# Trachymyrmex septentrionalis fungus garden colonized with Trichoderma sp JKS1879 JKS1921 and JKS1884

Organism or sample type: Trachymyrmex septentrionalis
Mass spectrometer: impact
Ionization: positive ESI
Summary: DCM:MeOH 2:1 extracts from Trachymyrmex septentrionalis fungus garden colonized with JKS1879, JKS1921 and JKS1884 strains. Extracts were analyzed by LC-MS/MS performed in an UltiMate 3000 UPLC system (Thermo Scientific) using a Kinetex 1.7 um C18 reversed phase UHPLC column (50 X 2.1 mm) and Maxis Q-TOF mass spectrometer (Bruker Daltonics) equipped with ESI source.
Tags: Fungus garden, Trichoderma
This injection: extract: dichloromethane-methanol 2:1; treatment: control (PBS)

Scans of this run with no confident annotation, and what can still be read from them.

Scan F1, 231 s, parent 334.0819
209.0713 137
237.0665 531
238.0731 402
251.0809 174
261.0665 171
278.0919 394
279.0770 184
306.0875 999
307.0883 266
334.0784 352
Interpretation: Tentative composition C18H12N3O4+. Estimated probability 0.55.
Fragment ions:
  306.0875 C17H12N3O3+ (loss of CO)
  279.0770 C16H11N2O3+ (loss of C2HNO)
  278.0919 C16H12N3O2+ (loss of C2O2)
  261.0665 C16H9N2O2+ (loss of C2H3NO2)
  251.0809 C15H11N2O2+ (loss of C3HNO2)
  237.0665 C14H9N2O2+ (loss of C4H3NO2)
  209.0713 C13H9N2O+

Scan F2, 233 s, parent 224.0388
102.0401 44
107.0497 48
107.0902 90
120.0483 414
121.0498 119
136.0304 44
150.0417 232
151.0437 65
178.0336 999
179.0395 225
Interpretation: Tentatively Dihydroaeruginoic acid, O=C(O)C1CSC(c2ccccc2O)=N1 (C10H9NO3S, [M+H]+). Likely class: Carboxylic acids and derivatives. Estimated probability 0.54.
Ranked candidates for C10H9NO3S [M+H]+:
  Dihydroaeruginoic acid, O=C(O)C1CSC(c2ccccc2O)=N1 54%
  O=C(O)C1CSC(c2ccc(O)cc2)=N1 4%
  O=C(O)C1CN=C(c2ccc(O)cc2)S1 4%
  not listed 38%
Fragment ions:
  178.0336 C9H8NOS+ (loss of CH2O2)
  107.0497 C7H7O+

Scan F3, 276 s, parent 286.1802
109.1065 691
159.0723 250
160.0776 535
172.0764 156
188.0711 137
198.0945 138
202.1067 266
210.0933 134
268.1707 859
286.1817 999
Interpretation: Ion C18H24NO2+, likely [M+H]+ of C18H23NO2; structure open. Estimated probability 0.81.
Fragment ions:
  286.1817 precursor
  268.1707 C18H22NO+ (loss of H2O)
  188.0711 C11H10NO2+ (loss of C7H14)
  172.0764 C11H10NO+
  160.0776 C10H10NO+
